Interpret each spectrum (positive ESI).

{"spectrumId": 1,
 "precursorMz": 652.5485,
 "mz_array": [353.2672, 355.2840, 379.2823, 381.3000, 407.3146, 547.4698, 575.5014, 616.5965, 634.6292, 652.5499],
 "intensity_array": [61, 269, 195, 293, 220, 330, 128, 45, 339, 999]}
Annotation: The ion is C39H74NO6+. Class: Glycerolipids. (p = 0.94). Elutes at 8.1 min.
Peak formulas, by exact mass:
  m/z 652.5499 C39H74NO6+ (precursor)
  m/z 575.5014 C37H67O4+ (loss of C2H7NO2)
  m/z 547.4698 C35H63O4+
  m/z 407.3146 C25H43O4+
  m/z 381.3000 C23H41O4+
  m/z 379.2823 C23H39O4+
  m/z 355.2840 C21H39O4+
  m/z 353.2672 C21H37O4+

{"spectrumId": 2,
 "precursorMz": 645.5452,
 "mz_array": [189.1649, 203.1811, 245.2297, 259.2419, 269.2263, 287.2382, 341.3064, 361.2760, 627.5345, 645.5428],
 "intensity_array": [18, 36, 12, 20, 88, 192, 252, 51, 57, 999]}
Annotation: Ion formula probably C41H73O5+. Elutes at 8.1 min.
Peak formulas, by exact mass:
  m/z 645.5428 C41H73O5+ (precursor)
  m/z 627.5345 C41H71O4+ (loss of H2O)
  m/z 361.2760 C23H37O3+
  m/z 341.3064 C21H41O3+
  m/z 287.2382 C20H31O+
  m/z 269.2263 C20H29+
  m/z 259.2419 C19H31+
  m/z 203.1811 C15H23+
  m/z 189.1649 C14H21+

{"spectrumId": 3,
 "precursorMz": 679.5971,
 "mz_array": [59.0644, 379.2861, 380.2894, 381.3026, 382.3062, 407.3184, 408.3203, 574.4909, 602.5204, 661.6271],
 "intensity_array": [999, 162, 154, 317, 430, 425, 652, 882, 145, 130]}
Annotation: Ion formula probably C41H79N2O5+. This ion alone may not settle the call. Elutes at 8.1 min.

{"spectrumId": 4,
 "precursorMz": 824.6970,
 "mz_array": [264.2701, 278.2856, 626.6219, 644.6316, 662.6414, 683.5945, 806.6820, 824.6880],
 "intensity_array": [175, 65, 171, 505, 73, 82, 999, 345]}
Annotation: The ion is C49H94NO8+. Elutes at 8.2 min.

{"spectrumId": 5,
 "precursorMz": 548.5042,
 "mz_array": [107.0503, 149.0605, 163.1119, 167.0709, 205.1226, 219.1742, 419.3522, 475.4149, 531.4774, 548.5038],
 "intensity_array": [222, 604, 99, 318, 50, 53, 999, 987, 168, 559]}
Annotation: Likely Irganox 1076, CCCCCCCCCCCCCCCCCCOC(=O)CCc1cc(C(C)(C)C)c(O)c(C(C)(C)C)c1 or a close isomer (C35H62O3, [M+NH4]+). Class: Fatty Acyls. (p = 0.77). Elutes at 8.2 min.
Peak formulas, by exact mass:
  m/z 548.5038 C35H66NO3+ (precursor)
  m/z 531.4774 C35H63O3+ (loss of NH3)
  m/z 475.4149 C31H55O3+ (loss of C4H11N)
  m/z 419.3522 C27H47O3+
  m/z 219.1742 C15H23O+
  m/z 205.1226 C13H17O2+
  m/z 167.0709 C9H11O3+
  m/z 163.1119 C11H15O+
  m/z 149.0605 C9H9O2+
  m/z 107.0503 C7H7O+
Chance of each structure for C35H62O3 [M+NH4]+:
  Irganox 1076, CCCCCCCCCCCCCCCCCCOC(=O)CCc1cc(C(C)(C)C)c(O)c(C(C)(C)C)c1, p=0.77
  octadecyl 3-(2,3-ditert-butyl-4-hydroxyphenyl)propanoate, CCCCCCCCCCCCCCCCCCOC(=O)CCc1ccc(O)c(C(C)(C)C)c1C(C)(C)C, p=0.03
  something else, p=0.20

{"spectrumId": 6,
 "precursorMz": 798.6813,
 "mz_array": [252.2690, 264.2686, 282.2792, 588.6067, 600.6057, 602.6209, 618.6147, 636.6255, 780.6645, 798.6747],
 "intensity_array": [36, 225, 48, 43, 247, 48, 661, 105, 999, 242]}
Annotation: The ion is C47H92NO8+. Class: Sphingolipids. (p = 1.00). Elutes at 8.2 min.
Peak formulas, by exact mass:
  m/z 798.6747 C47H92NO8+ (precursor)
  m/z 636.6255 C41H82NO3+
  m/z 618.6147 C45H78+•
  m/z 602.6209 C41H80NO+
  m/z 600.6057 C41H78NO+
  m/z 588.6067 C40H78NO+
  m/z 282.2792 C18H36NO+
  m/z 264.2686 C18H34N+

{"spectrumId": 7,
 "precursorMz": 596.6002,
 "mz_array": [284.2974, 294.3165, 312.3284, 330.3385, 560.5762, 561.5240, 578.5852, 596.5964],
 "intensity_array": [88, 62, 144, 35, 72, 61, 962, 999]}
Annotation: Tentatively the lipid Cer 38:0;O2 (C38H77NO3, [M+H]+). (p = 0.61). Elutes at 8.2 min.
Peak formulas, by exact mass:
  m/z 596.5964 C38H78NO3+ (precursor)
  m/z 578.5852 C38H76NO2+ (loss of H2O)
  m/z 560.5762 C38H74NO+ (loss of 2 H2O)
  m/z 312.3284 C20H42NO+
  m/z 294.3165 C20H40N+

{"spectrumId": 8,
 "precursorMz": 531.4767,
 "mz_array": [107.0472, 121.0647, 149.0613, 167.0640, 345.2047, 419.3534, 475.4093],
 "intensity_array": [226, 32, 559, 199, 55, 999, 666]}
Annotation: Ion formula probably C35H63O3+. A better scan would help confirm this. Elutes at 8.3 min.

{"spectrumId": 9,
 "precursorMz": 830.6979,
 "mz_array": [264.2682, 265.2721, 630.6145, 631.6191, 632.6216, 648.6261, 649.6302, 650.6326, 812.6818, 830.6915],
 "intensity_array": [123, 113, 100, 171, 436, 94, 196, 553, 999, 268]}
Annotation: The ion is C48H94NO9+. What was isolated is the M+2 isotope of that ion. Elutes at 8.3 min.

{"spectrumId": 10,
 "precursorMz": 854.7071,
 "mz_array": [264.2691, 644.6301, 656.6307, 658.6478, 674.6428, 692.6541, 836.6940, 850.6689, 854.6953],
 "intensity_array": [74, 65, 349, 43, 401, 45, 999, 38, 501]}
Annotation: Tentatively the lipid HexCer 44:2;O3 (C50H95NO9, [M+H]+). (p = 0.51). Elutes at 8.3 min.
Peak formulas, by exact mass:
  m/z 836.6940 C50H94NO8+ (loss of H2O)
  m/z 692.6541 C44H86NO4+
  m/z 674.6428 C44H84NO3+
  m/z 658.6478 C44H84NO2+
  m/z 264.2691 C18H34N+

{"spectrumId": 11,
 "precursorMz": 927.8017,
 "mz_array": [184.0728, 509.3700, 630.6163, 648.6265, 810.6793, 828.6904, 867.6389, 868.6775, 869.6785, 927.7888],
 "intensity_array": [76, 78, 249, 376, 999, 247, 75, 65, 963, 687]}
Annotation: Tentatively the lipid HexCer 48:2;O3 (C54H103NO9, [M+NH4]+). (p = 0.58). Elutes at 8.3 min.
Peak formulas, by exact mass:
  m/z 927.7888 C54H107N2O9+ (precursor)
  m/z 828.6904 C48H94NO9+ (loss of C6H13N)
  m/z 810.6793 C48H92NO8+
  m/z 648.6265 C42H82NO3+
  m/z 630.6163 C42H80NO2+
  m/z 509.3700 C26H53O9+

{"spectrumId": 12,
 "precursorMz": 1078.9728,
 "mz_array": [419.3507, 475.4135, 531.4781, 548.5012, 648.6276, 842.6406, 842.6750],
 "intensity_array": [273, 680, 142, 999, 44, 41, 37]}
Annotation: Ion formula probably C70H128NO6+. This ion alone may not settle the call. Much of the strong signal is not assigned to this ion. Elutes at 8.3 min.

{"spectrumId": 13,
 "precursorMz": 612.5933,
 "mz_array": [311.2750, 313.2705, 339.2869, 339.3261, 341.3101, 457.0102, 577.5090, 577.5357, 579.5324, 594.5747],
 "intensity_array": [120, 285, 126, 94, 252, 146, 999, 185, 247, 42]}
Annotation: Ion formula probably C38H78NO4+. A better scan would help confirm this. Much of the strong signal is not assigned to this ion. Elutes at 8.4 min.

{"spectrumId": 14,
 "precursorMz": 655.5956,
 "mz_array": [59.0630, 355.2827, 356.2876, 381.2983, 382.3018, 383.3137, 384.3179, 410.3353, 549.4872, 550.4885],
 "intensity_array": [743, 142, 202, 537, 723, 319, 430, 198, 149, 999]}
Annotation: The ion is C42H80NaO3+. This ion alone may not settle the call. Much of the strong signal is not assigned to this ion. Elutes at 8.5 min.

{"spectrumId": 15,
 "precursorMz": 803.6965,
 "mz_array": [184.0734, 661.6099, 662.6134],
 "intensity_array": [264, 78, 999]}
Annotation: Likely the lipid SM 41:0;O2 (C46H95N2O6P, [M+H]+). A better scan would help confirm this. (p = 0.84). Elutes at 8.5 min.
Peak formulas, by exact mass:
  m/z 184.0734 C5H15NO4P+

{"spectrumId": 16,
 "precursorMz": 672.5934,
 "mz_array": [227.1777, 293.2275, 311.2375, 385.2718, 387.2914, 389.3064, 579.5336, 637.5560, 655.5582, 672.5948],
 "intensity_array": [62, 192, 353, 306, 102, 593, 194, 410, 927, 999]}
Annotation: The ion is C43H78NO4+. Class: Glycerolipids. (p = 0.99). Elutes at 8.5 min.
Peak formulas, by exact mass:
  m/z 672.5948 C43H78NO4+ (precursor)
  m/z 637.5560 C43H73O3+ (loss of H2O + NH3)
  m/z 579.5336 C37H71O4+ (loss of C6H7N)
  m/z 389.3064 C25H41O3+
  m/z 387.2914 C25H39O3+
  m/z 311.2375 C22H31O+
  m/z 293.2275 C22H29+

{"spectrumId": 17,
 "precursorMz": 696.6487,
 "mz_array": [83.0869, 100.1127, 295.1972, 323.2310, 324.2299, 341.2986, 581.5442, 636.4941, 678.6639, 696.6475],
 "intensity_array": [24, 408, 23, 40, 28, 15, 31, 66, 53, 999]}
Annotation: Ion formula probably C43H86NO5+. A better scan would help confirm this. (p = 0.88). Elutes at 8.5 min.
Peak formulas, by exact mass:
  m/z 696.6475 C43H86NO5+ (precursor)
  m/z 100.1127 C6H14N+
Chance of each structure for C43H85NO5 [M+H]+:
  CC(C)CCC(COC(=O)CCCCCCCC(CCCCCCCC(=O)OCC(CCC(C)C)C(C)C)OCCCCN(C)C)C(C)C, p=0.12
  something else, p=0.88

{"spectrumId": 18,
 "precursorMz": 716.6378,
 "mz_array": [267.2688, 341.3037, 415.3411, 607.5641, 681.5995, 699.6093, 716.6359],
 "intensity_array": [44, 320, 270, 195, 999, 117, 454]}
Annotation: Tentatively CCCCCCCCCCCCCCCCCC(=O)OCC(O)COCC(CO)OC(=O)CCCCCCCCCCCCCCCCC or a related isomer (C42H82O7, [M+NH4]+). Class: Glycerolipids. (p = 0.53). Elutes at 8.5 min.
Peak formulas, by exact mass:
  m/z 716.6359 C42H86NO7+ (precursor)
  m/z 681.5995 C42H81O6+ (loss of H2O + NH3)
  m/z 607.5641 C39H75O4+
  m/z 415.3411 C24H47O5+
  m/z 341.3037 C21H41O3+
  m/z 267.2688 C18H35O+
Chance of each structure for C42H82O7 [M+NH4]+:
  CCCCCCCCCCCCCCCCCC(=O)OCC(O)COCC(O)COC(=O)CCCCCCCCCCCCCCCCC, p=0.12
  CCCCCCCCCCCCCCCCCC(=O)OCC(COCC(O)CO)OC(=O)CCCCCCCCCCCCCCCCC, p=0.07
  CCCCCCCCCCCCCCCCCC(=O)OC(CO)COCC(CO)OC(=O)CCCCCCCCCCCCCCCCC, p=0.06
  CCCCCCCCCCCCCCCCCC(=O)OCC(O)COCC(CO)OC(=O)CCCCCCCCCCCCCCCCC, p=0.04
  CCCCCCCCCCCCCCCCCC(=O)OCC(COC(=O)CCCCCCCCCCCCCCCCC)OCC(O)CO (in silico), p=0.03
  something else, p=0.68

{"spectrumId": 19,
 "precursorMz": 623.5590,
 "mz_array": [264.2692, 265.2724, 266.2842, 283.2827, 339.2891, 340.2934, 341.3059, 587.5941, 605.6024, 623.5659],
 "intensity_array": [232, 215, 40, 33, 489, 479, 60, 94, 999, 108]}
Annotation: The ion is C39H75O5+. A better scan would help confirm this. Much of the strong signal is not assigned to this ion. Elutes at 8.5 min.

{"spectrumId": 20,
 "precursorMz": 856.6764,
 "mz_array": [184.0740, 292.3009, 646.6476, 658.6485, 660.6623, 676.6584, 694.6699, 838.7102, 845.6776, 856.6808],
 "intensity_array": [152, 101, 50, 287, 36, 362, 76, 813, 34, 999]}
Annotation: Ion formula probably C49H95NO8P+. (p = 0.59). Elutes at 8.6 min.
Peak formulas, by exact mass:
  m/z 856.6808 C49H95NO8P+ (precursor)
  m/z 694.6699 C44H88NO4+
  m/z 676.6584 C44H86NO3+
  m/z 658.6485 C44H84NO2+
  m/z 646.6476 C43H84NO2+
  m/z 292.3009 C20H38N+
  m/z 184.0740 C5H15NO4P+

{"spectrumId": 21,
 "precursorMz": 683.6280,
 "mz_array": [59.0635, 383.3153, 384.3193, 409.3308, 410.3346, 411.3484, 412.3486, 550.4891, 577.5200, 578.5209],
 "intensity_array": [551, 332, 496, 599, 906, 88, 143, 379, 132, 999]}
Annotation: The ion is C41H83N2O5+. This ion alone may not settle the call. Much of the strong signal is not assigned to this ion. Elutes at 8.9 min.

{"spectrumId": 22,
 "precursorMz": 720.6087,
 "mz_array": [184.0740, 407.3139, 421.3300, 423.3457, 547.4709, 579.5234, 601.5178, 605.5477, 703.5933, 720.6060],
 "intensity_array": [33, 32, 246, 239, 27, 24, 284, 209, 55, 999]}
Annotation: Formula candidates: C44H82NO6+ 0.34. Elutes at 8.9 min.

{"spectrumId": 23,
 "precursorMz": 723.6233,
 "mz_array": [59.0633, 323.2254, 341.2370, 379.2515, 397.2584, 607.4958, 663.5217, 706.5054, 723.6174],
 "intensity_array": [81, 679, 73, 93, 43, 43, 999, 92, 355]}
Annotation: Ion formula probably C43H83N2O6+. This ion alone may not settle the call. Elutes at 8.9 min.

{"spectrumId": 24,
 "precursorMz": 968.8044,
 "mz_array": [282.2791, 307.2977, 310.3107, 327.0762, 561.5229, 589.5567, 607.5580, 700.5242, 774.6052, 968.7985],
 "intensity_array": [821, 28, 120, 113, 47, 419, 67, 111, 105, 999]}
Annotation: Ion formula probably C57H111NO8P+. (p = 0.67). Elutes at 8.9 min.
Peak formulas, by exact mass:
  m/z 968.7985 C57H111NO8P+ (precursor)
  m/z 774.6052 C43H85NO8P+
  m/z 700.5242 C39H75NO7P+
  m/z 589.5567 C39H73O3+
  m/z 561.5229 C37H69O3+
  m/z 310.3107 C20H40NO+
  m/z 282.2791 C18H36NO+
Chance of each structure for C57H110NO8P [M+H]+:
  CCCCCCCCC=CCCCCCCCC(=O)OC(COC=CCCCCCCCCCCCCCCCC)COP(=O)(O)OCCNC(=O)CCCCCCCCCCCCCCC, p=0.47
  something else, p=0.53

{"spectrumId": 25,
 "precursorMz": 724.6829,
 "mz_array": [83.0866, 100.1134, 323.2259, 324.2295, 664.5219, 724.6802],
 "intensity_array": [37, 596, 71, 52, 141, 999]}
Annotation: Small ions: 100.1134 C6H14N+, 83.0866 C6H11+. Formula candidates: C45H90NO5+ 0.33. Elutes at 8.9 min.

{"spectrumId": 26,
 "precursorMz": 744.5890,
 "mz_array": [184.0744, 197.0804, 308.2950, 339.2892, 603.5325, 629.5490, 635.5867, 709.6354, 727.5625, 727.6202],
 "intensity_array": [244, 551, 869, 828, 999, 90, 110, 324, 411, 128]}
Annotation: Mass differences fit NH3 to 727.5625. Formula candidates: C42H83NO7P+ 0.74. Assuming C42H83NO7P+: assigned ions: 727.5625 C42H80O7P+, 629.5490 C41H73O4+, 603.5325 C39H71O4+, 339.2892 C21H39O3+, 308.2950 C20H38NO+, 197.0804 C10H13O4+, 184.0744 C5H15NO4P+. Elutes at 8.9 min.

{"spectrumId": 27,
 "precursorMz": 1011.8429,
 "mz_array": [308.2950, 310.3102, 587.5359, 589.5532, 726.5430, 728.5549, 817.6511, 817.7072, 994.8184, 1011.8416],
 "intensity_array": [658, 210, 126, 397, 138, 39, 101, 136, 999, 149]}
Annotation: C59H116N2O8P+; most likely C59H112NO8P as [M+NH4]+. No structure assigned. (p = 0.75). Elutes at 8.9 min.
Peak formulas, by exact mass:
  m/z 1011.8416 C59H116N2O8P+ (precursor)
  m/z 994.8184 C59H113NO8P+ (loss of NH3)
  m/z 726.5430 C41H77NO7P+
  m/z 310.3102 C20H40NO+
  m/z 308.2950 C20H38NO+
Chance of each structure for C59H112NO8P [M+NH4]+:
  CCCCCC=CCC=CCCCCCCCC(=O)OC(COCCCCCCCCCCCCCCCCCC)COP(=O)(O)OCCNC(=O)CCCCCCCC=CCCCCCCCC, p=0.27
  something else, p=0.73

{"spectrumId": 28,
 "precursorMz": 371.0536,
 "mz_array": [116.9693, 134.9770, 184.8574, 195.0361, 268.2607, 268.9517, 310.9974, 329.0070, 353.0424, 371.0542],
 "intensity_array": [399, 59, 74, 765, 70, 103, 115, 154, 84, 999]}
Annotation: Likely metal adduct ion. (p = 0.78). Elutes at 9.0 min.

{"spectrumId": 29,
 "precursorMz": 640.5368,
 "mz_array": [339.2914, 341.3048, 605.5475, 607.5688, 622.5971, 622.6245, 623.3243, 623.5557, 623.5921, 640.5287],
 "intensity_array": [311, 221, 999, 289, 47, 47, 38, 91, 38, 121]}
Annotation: Likely inorganic or metal-containing ion. A better scan would help confirm this. (p = 0.78). Elutes at 9.0 min.

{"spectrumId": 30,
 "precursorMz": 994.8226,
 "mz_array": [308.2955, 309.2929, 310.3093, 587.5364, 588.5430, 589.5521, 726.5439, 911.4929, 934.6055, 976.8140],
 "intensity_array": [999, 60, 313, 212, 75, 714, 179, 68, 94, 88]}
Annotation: C59H113NO8P+; most likely C59H112NO8P as [M+H]+. No structure assigned. A better scan would help confirm this. (p = 0.76). Elutes at 9.0 min.
Peak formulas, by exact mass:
  m/z 976.8140 C59H111NO7P+ (loss of H2O)
  m/z 726.5439 C41H77NO7P+
  m/z 310.3093 C20H40NO+
  m/z 308.2955 C20H38NO+
Chance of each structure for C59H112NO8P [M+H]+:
  CCCCCCCCC=CCCCCCCCCOCC(COP(=O)(O)OCCNC(=O)CCCCCCCC=CCCCCCCCC)OC(=O)CCCCCCCC=CCCCCCCCC, p=0.25
  something else, p=0.75

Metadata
Source: Mus musculus
Sample: treatment: control diet; material: sciatic nerve; genotype: db/+ heterozygote; time: 36 weeks of age; strain: BL6 (C57BL/6J); method: QTOF positive mode
Dataset: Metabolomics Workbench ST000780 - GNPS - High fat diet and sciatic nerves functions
